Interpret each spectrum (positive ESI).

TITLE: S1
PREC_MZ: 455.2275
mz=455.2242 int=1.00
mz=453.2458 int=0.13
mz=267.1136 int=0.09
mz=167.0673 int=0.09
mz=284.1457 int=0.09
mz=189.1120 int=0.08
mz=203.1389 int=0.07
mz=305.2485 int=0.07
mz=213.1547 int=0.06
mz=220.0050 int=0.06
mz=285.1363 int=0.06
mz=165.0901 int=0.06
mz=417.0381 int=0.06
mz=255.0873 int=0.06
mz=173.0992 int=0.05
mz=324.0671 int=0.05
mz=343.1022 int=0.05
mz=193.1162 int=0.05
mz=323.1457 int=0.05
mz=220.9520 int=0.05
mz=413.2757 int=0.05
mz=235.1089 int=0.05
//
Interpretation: Best ion formula, uncertain: C21H36NaO9+. Another ion of the same compound would help confirm this. Observed at 4.4 min.

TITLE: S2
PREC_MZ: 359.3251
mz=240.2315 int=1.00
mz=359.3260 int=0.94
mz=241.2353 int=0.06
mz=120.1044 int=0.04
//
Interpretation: Tentatively CCCCCCCCCCCC(=O)NCCC[N+](C)(C)CC(O)CO or a related isomer (C20H43N2O3, [M]+). This scan alone may not settle the call. Estimated probability 0.68. Observed at 4.6 min.
Ranked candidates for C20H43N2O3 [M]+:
- CCCCCCCCCCCC(=O)NCCC[N+](C)(C)CC(O)CO 0.68
- other 0.32
Peak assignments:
- 359.3260 C20H43N2O3+ precursor
- 240.2315 C15H30NO+

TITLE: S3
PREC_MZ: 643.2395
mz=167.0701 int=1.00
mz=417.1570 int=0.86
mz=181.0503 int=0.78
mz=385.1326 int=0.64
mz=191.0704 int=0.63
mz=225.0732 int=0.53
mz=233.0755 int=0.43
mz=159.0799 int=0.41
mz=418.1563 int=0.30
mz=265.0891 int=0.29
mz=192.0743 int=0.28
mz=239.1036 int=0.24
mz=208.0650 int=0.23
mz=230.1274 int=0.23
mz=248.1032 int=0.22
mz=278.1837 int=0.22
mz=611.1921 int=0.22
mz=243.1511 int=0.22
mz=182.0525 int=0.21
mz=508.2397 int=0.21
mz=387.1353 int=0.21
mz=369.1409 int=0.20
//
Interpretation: Likely formula C33H38O13 ([M+H]+, ion C33H39O13+). This scan alone may not settle the call. Estimated probability 0.77. Observed at 4.2 min.
Peak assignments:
- 385.1326 C14H25O12+
- 369.1409 C14H25O11+
- 248.1032 C14H16O4+•
- 191.0704 C11H11O3+
- 181.0503 C9H9O4+
- 167.0701 C9H11O3+
- 159.0799 C11H11O+

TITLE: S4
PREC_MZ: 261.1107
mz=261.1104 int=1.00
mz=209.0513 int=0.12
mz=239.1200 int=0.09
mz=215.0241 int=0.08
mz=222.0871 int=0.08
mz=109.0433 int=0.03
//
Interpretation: Best ion formula, uncertain: C15H17O4+. This scan alone may not settle the call. Observed at 4.2 min.

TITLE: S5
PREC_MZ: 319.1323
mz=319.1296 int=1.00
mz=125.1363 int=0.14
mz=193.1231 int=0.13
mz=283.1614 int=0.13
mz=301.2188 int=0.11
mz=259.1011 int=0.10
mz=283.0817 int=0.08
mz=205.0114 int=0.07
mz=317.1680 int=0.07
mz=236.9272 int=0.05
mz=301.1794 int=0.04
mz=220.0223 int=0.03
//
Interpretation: Best ion formula, uncertain: C19H20NaO3+. Another ion of the same compound would help confirm this. Observed at 4.5 min.

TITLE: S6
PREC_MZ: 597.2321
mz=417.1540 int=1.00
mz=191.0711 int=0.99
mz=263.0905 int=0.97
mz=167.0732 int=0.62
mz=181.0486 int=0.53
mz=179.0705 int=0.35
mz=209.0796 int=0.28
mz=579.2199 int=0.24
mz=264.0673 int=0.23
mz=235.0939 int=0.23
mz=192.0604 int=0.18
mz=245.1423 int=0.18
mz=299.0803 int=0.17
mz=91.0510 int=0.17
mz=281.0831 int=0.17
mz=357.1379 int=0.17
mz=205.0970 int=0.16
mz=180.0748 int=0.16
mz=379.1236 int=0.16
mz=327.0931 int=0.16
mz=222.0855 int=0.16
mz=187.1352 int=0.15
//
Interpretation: Ion formula C32H37O11+; adduct and structure open. This scan alone may not settle the call. Estimated probability 0.91. Observed at 4.0 min.
Peak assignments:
- 579.2199 C32H35O10+
- 417.1540 C22H25O8+
- 379.1236 C15H23O11+
- 357.1379 C13H25O11+
- 327.0931 C11H19O11+
- 263.0905 C14H15O5+
- 209.0796 C11H13O4+
- 191.0711 C11H11O3+
- 181.0486 C9H9O4+
- 179.0705 C10H11O3+

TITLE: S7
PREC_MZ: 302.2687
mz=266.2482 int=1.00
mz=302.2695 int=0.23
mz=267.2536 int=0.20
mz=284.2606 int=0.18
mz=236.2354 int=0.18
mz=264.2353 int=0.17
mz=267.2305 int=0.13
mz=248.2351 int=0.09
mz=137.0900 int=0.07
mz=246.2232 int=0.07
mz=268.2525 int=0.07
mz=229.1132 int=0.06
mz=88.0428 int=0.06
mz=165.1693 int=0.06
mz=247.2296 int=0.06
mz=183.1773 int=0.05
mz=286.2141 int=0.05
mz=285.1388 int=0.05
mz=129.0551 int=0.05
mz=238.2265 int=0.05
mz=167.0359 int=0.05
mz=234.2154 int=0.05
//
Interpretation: A weak lead: SPB 17:1;O3, C17H35NO3, [M+H]+. Estimated probability 0.64. Observed at 4.6 min.
Peak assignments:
- 302.2695 C17H36NO3+ precursor
- 267.2305 C17H31O2+
- 266.2482 C17H32NO+
- 248.2351 C17H30N+
- 236.2354 C16H30N+
- 129.0551 C6H9O3+

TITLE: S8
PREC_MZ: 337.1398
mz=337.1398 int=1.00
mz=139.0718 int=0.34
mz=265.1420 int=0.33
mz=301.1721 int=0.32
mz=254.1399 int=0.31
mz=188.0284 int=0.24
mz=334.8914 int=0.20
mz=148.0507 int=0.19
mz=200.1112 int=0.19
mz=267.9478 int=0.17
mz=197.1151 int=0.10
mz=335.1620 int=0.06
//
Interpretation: Ion formula C19H22NaO4+; adduct and structure open. Another ion of the same compound would help confirm this. Observed at 3.8 min.

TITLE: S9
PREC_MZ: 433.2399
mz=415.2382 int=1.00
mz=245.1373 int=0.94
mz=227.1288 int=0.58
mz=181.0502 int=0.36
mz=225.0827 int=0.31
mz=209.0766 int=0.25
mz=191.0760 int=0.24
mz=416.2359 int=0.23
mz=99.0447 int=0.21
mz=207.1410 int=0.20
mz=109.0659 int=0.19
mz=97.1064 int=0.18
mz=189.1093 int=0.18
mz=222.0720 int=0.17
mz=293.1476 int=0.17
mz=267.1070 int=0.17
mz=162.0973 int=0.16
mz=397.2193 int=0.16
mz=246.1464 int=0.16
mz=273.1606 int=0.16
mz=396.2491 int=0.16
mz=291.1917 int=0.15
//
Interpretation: Best ion formula, uncertain: C21H37O9+. This scan alone may not settle the call. Much of the strong signal is not assigned to this ion. Observed at 4.4 min.

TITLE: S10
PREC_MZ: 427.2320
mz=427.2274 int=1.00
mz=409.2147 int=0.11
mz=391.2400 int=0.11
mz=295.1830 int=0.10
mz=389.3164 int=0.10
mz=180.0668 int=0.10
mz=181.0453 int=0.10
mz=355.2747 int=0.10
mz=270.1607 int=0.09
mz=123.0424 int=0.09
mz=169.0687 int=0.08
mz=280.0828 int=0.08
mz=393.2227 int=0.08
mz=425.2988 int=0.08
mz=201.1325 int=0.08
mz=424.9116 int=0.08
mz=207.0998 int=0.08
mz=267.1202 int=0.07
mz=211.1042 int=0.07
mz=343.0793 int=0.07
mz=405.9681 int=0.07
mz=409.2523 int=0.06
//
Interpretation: Best ion formula, uncertain: C20H36NaO8+. Another ion of the same compound would help confirm this. Observed at 4.3 min.

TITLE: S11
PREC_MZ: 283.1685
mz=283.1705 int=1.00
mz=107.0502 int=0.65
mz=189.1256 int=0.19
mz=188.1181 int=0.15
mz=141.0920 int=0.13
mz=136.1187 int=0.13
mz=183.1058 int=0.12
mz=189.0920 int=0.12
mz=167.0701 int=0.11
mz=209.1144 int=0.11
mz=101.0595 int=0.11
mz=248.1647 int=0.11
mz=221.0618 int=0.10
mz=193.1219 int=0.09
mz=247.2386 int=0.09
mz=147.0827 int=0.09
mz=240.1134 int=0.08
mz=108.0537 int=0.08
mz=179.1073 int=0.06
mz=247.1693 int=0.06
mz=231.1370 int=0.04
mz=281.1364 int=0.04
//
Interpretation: Best ion formula, uncertain: C19H23O2+. Estimated probability 0.75. Observed at 4.4 min.
Peak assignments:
- 283.1705 C19H23O2+ precursor
- 240.1134 C16H16O2+•
- 231.1370 C15H19O2+
- 193.1219 C12H17O2+
- 189.0920 C12H13O2+
- 188.1181 C13H16O+•
- 179.1073 C11H15O2+
- 141.0920 C8H13O2+
- 107.0502 C7H7O+
- 101.0595 C5H9O2+

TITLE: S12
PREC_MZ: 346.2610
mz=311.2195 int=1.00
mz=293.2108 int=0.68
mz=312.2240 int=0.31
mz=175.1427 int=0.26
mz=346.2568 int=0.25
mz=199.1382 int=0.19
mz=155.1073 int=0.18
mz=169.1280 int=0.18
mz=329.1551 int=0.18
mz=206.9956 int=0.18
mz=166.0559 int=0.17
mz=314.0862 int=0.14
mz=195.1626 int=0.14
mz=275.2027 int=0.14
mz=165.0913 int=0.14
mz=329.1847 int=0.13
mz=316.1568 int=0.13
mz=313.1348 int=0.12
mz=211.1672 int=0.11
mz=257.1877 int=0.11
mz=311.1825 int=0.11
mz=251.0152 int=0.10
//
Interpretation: Best ion formula, uncertain: C18H36NO5+. This scan alone may not settle the call. Observed at 3.9 min.

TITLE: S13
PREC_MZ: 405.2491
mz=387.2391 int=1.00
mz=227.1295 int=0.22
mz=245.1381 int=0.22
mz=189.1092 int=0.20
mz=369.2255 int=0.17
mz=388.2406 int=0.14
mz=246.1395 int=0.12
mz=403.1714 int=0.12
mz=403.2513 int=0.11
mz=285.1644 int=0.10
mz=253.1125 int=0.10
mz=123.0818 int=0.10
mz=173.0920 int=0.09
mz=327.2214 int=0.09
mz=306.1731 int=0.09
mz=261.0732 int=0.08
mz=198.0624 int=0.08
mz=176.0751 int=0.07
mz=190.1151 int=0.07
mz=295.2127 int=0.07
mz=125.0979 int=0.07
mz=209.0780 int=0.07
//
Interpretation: Best ion formula, uncertain: C20H37O8+. Observed at 4.3 min.
Peak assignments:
- 387.2391 C20H35O7+
- 369.2255 C20H33O6+
- 295.2127 C14H31O6+
- 245.1381 C12H21O5+

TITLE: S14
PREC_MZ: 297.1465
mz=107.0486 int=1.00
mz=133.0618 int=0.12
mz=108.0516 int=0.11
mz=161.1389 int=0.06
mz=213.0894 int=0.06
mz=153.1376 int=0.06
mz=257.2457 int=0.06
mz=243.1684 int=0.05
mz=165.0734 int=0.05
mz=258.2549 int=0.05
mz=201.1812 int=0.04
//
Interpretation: Likely formula C19H20O3 ([M+H]+, ion C19H21O3+). This scan alone may not settle the call. Estimated probability 0.80. Observed at 4.5 min.
Ranked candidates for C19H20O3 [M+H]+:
- Platyphyllenone, O=C(C=CCCc1ccc(O)cc1)CCc1ccc(O)cc1 0.11
- other 0.89
Peak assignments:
- 213.0894 C14H13O2+
- 107.0486 C7H7O+

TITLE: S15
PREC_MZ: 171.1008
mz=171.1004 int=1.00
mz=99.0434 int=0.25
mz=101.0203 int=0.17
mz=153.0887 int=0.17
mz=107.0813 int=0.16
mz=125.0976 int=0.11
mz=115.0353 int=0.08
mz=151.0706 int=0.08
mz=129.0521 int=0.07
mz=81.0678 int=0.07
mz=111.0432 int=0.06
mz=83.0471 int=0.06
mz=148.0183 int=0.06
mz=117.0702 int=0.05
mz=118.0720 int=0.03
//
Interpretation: Likely formula C9H14O3 ([M+H]+, ion C9H15O3+). Observed at 4.1 min.

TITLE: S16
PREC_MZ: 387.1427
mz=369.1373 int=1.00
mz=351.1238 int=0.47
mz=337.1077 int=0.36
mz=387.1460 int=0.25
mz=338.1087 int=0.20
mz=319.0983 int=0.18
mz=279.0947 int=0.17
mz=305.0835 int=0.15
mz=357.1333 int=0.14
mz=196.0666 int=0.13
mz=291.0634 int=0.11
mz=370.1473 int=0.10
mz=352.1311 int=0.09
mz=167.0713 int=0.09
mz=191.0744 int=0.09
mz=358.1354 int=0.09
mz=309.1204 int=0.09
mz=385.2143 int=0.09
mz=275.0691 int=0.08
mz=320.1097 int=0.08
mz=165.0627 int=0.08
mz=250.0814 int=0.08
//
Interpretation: Likely formula C21H22O7 ([M+H]+, ion C21H23O7+). Observed at 3.8 min.

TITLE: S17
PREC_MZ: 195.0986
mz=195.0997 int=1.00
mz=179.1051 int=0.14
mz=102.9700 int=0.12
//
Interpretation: Best ion formula, uncertain: C9H16NaO3+. This scan alone may not settle the call. Observed at 3.8 min.

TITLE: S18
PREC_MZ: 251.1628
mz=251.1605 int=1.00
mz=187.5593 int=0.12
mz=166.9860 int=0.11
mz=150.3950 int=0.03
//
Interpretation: Best ion formula, uncertain: C13H24NaO3+. This scan alone may not settle the call. Observed at 4.0 min.

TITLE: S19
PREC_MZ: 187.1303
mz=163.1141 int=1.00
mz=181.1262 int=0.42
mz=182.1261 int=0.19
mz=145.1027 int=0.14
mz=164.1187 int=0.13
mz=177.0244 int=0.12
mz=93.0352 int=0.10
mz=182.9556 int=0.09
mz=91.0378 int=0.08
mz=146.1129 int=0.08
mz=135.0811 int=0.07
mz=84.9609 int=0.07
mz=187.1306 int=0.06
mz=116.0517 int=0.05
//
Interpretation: Low-mass fragments fit 91.0378 C3H7O3+. No confident formula. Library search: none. Observed at 3.9 min.

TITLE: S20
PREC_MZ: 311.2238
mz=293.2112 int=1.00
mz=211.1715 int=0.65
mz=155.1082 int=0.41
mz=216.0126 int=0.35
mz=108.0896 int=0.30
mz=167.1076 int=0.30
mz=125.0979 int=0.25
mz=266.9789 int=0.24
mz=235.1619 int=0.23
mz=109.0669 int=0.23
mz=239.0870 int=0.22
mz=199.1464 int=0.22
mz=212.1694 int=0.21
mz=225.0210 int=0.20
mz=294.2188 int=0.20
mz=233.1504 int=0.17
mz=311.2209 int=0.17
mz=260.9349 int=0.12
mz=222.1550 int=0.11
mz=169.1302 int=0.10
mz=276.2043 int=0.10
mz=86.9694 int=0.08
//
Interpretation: Ion formula C18H31O4+; adduct and structure open. This scan alone may not settle the call. Much of the strong signal is not assigned to this ion. Observed at 3.9 min.

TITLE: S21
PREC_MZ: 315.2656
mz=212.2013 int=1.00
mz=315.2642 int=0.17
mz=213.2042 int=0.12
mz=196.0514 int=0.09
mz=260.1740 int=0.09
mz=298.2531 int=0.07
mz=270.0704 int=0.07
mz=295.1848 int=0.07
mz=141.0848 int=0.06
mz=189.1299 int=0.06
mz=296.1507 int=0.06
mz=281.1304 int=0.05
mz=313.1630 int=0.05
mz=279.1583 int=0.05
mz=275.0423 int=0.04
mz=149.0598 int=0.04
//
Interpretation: Best ion formula, uncertain: C17H35N2O3+. This scan alone may not settle the call. Estimated probability 0.82. Observed at 4.1 min.
Peak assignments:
- 315.2642 C17H35N2O3+ precursor
- 212.2013 C13H26NO+
- 149.0598 C9H9O2+

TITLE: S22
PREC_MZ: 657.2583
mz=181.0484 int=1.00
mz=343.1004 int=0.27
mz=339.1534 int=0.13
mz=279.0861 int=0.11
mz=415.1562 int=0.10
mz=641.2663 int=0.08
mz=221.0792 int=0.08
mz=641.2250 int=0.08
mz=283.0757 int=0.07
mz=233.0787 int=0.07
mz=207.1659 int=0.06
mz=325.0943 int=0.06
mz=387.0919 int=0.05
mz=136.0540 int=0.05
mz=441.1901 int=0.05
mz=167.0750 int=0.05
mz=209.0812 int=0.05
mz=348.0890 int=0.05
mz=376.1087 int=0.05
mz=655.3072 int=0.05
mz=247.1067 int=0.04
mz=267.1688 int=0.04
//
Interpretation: Best ion formula, uncertain: C34H41O13+. This scan alone may not settle the call. Estimated probability 0.77. Observed at 3.9 min.
Peak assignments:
- 641.2250 C33H37O13+
- 441.1901 C25H29O7+
- 387.0919 C16H19O11+
- 343.1004 C15H19O9+
- 283.0757 C20H11O2+
- 279.0861 C14H15O6+
- 221.0792 C12H13O4+
- 209.0812 C11H13O4+
- 181.0484 C9H9O4+

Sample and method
Sample origin: Homo sapiens
Acquired on: maXis
Preparation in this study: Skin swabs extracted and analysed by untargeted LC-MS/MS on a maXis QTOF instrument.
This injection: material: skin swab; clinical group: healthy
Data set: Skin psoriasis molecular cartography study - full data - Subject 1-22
